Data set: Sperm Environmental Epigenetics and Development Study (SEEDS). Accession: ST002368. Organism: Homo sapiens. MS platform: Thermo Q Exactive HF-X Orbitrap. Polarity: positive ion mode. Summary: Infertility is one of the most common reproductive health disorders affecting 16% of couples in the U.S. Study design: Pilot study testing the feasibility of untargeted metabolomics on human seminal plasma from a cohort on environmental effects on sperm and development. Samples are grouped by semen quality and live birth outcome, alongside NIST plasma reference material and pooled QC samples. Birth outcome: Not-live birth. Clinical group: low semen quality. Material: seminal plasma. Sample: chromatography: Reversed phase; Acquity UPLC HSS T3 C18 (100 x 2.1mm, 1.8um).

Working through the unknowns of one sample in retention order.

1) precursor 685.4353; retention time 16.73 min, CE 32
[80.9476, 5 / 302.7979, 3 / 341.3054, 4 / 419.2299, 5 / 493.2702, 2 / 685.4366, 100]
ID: The ion is C42H63NaO4P+. Another ion of the same compound would help confirm this.

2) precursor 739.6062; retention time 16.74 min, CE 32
[85.8748, 6 / 88.8878, 6 / 97.0641, 6 "C6H9O+" / 336.8022, 9 / 381.2970, 100 "C21H42NaO4+"]
ID: A weak lead: MG 18:0, C21H42O4, [2M+Na]+. Another ion of the same compound would help confirm this.

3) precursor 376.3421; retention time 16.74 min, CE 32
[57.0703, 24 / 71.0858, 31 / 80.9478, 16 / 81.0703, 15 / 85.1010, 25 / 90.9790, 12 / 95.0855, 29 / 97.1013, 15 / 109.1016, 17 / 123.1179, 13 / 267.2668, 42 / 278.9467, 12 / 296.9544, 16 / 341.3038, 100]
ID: The ion is C21H46NO4+.

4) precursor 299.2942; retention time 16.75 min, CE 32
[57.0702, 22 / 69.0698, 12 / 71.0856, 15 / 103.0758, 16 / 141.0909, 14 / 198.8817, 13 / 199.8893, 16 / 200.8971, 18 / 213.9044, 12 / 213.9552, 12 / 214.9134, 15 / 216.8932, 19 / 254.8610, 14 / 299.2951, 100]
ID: C19H39O2+; most likely C19H38O2 as [M+H]+. No structure assigned.

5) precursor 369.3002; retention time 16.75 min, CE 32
[57.0701, 91 "C4H9+" / 69.0702, 21 "C5H9+" / 71.0857, 83 "C5H11+" / 80.9477, 16 / 81.0700, 32 "C6H9+" / 83.0854, 22 "C6H11+" / 85.1009, 53 "C6H13+" / 95.0855, 59 "C7H11+" / 97.1013, 18 "C7H13+" / 109.1014, 39 "C8H13+" / 123.1173, 19 "C9H15+" / 335.1685, 36 / 337.1828, 100 / 355.1940, 45]
ID: The ion is C22H41O4+.

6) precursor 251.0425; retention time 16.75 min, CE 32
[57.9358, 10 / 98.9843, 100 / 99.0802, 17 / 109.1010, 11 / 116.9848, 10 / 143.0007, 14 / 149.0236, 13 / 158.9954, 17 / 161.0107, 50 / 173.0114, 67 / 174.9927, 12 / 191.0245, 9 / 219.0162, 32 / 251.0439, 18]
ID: Likely metal adduct ion. The spectrum may be mixed.

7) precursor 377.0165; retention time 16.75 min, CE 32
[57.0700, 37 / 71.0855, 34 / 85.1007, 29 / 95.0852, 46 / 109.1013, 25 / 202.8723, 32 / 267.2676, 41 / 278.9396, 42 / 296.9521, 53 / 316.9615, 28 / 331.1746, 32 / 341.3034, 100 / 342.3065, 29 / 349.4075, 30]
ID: Likely inorganic or metal-containing ion. This scan alone may not settle the call. The spectrum may be mixed.

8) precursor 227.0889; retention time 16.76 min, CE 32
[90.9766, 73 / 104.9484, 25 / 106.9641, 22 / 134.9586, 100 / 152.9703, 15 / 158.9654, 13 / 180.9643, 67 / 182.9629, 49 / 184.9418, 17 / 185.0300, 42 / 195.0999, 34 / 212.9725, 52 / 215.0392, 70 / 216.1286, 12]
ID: Likely inorganic or metal-containing ion. The spectrum may be mixed.

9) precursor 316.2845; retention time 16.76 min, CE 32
[57.0702, 25 "C4H9+" / 70.0653, 21 "C4H8N+" / 71.0857, 19 "C5H11+" / 74.0597, 4 "C3H8NO+" / 79.0736, 6 / 85.1012, 12 "C6H13+" / 88.0757, 62 "C4H10NO+" / 102.0910, 8 "C5H12NO+" / 106.0864, 100 "C4H12NO2+" / 134.0812, 6 "C5H12NO3+ (loss of C13H26)" / 256.2626, 5 / 298.3108, 16]
ID: C18H38NO3+; most likely C18H37NO3 as [M+H]+. No structure assigned. The spectrum may be mixed.
Structure candidates for C18H37NO3 [M+H]+, most likely first: N,N-bis(2-hydroxyethyl)tetradecanamide, CCCCCCCCCCCCCC(=O)N(CCO)CCO, p=25% | something else, p=75%

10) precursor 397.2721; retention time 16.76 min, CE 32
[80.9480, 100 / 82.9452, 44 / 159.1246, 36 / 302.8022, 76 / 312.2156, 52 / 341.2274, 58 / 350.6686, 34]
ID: Best ion formula, uncertain: C21H42KO4+. Another ion of the same compound would help confirm this.

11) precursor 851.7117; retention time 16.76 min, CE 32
[67.0543, 5 "C5H7+" / 69.0697, 3 "C5H9+" / 81.0702, 6 "C6H9+" / 83.0851, 4 "C6H11+" / 95.0854, 8 "C7H11+" / 109.1018, 4 "C8H13+" / 123.1178, 3 "C9H15+" / 549.4868, 6 / 571.4776, 9 / 573.4891, 3 "C37H65O4+" / 575.5071, 3 / 595.4741, 7 / 597.4892, 6 "C39H65O4+" / 851.7106, 100 "C53H96NaO6+ (precursor)"]
ID: Best ion formula, uncertain: C53H96NaO6+.

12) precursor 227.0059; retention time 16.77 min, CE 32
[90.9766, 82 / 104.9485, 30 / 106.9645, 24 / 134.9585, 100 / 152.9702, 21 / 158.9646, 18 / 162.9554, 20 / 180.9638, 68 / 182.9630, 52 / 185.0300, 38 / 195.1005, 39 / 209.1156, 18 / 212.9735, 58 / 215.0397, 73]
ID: Likely inorganic or metal-containing ion. The spectrum may be mixed.

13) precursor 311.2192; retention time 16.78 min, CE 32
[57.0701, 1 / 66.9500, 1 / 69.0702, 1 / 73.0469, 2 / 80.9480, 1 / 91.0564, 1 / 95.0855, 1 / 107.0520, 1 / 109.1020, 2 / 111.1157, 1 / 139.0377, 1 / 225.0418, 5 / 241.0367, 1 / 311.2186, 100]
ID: Likely siloxane background ion.

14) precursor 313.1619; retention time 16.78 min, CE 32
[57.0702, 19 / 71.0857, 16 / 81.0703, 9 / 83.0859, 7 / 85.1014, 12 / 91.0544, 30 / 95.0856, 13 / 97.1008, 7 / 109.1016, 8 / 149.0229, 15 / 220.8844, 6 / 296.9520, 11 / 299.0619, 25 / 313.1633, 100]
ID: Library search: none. No formula scored well. Low-mass fragments fit 109.1016 C8H13+, 97.1008 C7H13+, 95.0856 C7H11+, 91.0544 C7H7+, 85.1014 C6H13+, 83.0859 C6H11+, 81.0703 C6H9+, 71.0857 C5H11+, 57.0702 C4H9+. Commonly read as 91.0544 (benzyl or tropylium), though other structures fit. The spectrum may be mixed.

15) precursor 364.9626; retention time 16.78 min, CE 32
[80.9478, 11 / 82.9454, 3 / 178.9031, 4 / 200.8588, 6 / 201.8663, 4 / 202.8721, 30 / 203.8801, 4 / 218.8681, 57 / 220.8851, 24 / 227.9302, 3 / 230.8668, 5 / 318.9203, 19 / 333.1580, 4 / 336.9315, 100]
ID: Likely inorganic or metal-containing ion. The spectrum may be mixed.

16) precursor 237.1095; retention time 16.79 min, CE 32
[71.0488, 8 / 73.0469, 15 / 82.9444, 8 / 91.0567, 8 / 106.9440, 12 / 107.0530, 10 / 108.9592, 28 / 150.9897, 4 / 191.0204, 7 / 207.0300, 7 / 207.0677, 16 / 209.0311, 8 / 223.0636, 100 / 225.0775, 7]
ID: Likely siloxane background ion. The spectrum may be mixed.

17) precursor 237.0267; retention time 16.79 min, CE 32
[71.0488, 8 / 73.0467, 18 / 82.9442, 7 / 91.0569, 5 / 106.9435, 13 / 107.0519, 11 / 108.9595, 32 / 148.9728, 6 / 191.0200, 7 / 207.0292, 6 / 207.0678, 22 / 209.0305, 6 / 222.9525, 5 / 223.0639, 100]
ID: Likely siloxane background ion. The spectrum may be mixed.

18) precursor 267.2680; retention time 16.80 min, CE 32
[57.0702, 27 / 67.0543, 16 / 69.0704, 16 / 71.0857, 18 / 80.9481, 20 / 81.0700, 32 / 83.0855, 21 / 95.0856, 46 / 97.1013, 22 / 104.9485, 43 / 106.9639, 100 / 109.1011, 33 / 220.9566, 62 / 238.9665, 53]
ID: Best ion formula, uncertain: C18H35O+. Much of the strong signal is not assigned to this ion. The spectrum may be mixed.

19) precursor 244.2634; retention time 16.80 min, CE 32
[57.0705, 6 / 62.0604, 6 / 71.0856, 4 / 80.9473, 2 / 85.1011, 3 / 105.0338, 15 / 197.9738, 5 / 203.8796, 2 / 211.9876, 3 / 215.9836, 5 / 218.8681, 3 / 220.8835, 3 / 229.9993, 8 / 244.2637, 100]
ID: C15H34NO+; most likely C15H33NO as [M+H]+. No structure assigned.

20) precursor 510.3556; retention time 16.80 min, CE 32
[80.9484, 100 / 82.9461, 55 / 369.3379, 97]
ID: The ion is C25H53NO7P+.

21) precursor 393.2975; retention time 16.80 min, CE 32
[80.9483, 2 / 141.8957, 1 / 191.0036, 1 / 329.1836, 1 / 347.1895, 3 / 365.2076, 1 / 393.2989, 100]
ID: Best ion formula, uncertain: C22H42NaO4+. This scan alone may not settle the call.

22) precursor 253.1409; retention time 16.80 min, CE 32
[57.0703, 8 "C4H9+ (loss of C8H13NaO4)" / 74.9376, 13 / 87.0805, 32 "C5H11O+ (loss of C7H11NaO3)" / 95.0850, 8 "C7H11+ (loss of C5H11NaO4)" / 98.9842, 28 / 141.0544, 25 "C7H9O3+ (loss of C5H13NaO)" / 163.0057, 10 / 175.0059, 13 / 179.1066, 11 "C11H15O2+ (loss of CH7NaO2)" / 197.1172, 70 "C11H17O3+ (loss of CH5NaO)" / 210.8845, 17 / 211.8837, 9 / 221.0101, 8 / 253.1420, 100 "C12H22NaO4+ (precursor)"]
ID: Best ion formula, uncertain: C12H22NaO4+. The call may need more than this one scan. The spectrum may be mixed.

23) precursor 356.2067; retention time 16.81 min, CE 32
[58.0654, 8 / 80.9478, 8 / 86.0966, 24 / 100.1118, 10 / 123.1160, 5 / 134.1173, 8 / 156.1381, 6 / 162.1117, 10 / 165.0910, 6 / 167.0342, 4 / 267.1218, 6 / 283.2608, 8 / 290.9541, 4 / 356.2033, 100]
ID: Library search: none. No formula scored well. Low-mass fragments fit 156.1381 C9H18NO+, 134.1173 C6H16NO2+, 100.1118 C6H14N+, 86.0966 C5H12N+, 58.0654 C3H8N+. Commonly read as 86.0966 (leucine or isoleucine immonium), though other structures fit.

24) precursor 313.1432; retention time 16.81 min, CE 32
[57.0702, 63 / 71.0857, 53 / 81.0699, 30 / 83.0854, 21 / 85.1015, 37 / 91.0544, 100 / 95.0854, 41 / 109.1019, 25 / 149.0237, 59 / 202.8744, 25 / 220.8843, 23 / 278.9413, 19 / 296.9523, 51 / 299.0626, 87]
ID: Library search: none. No formula scored well. Low-mass fragments fit 95.0854 C7H11+, 91.0544 C7H7+, 85.1015 C6H13+, 83.0854 C6H11+, 81.0699 C6H9+, 71.0857 C5H11+, 57.0702 C4H9+. Commonly read as 91.0544 (benzyl or tropylium), though other structures fit. The spectrum may be mixed.

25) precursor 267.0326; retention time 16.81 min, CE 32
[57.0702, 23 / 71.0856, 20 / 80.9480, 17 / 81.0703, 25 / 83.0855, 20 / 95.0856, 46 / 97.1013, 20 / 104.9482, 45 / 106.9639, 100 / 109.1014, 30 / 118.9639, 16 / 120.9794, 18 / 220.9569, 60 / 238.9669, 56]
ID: Likely inorganic or metal-containing ion. This scan alone may not settle the call. The spectrum may be mixed.

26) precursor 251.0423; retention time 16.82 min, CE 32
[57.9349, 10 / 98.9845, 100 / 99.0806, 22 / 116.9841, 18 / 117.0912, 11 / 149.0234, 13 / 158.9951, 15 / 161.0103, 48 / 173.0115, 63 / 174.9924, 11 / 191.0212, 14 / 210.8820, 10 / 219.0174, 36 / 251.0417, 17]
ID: Likely metal adduct ion. The spectrum may be mixed.

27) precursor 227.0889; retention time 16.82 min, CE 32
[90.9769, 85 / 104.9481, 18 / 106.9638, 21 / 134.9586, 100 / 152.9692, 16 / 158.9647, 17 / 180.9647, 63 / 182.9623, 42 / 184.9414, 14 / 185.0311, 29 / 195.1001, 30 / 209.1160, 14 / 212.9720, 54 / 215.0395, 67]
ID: Likely inorganic or metal-containing ion. The spectrum may be mixed.

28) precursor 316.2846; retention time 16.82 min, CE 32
[57.0702, 26 "C4H9+" / 70.0653, 21 "C4H8N+" / 71.0857, 18 "C5H11+" / 74.0599, 5 "C3H8NO+" / 79.0740, 7 / 79.0852, 4 / 85.1011, 11 "C6H13+" / 88.0758, 61 "C4H10NO+" / 102.0916, 8 "C5H12NO+" / 106.0864, 100 "C4H12NO2+" / 134.0809, 7 "C5H12NO3+ (loss of C13H26)" / 256.2650, 5 / 298.3107, 16]
ID: C18H38NO3+; most likely C18H37NO3 as [M+H]+. No structure assigned. The spectrum may be mixed.
Structure candidates for C18H37NO3 [M+H]+, most likely first: N,N-bis(2-hydroxyethyl)tetradecanamide, CCCCCCCCCCCCCC(=O)N(CCO)CCO, p=25% | something else, p=75%

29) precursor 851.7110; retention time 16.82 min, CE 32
[67.0544, 5 "C5H7+" / 69.0702, 4 "C5H9+" / 81.0699, 7 "C6H9+" / 83.0853, 4 "C6H11+" / 95.0856, 6 "C7H11+" / 109.1019, 4 "C8H13+" / 123.1177, 3 "C9H15+" / 549.4921, 5 / 571.4644, 6 / 573.4904, 4 "C37H65O4+" / 575.5120, 3 / 595.4591, 8 / 597.4869, 6 / 851.7118, 100 "C53H96NaO6+ (precursor)"]
ID: The ion is C53H96NaO6+. Likely class: Glycerolipids.
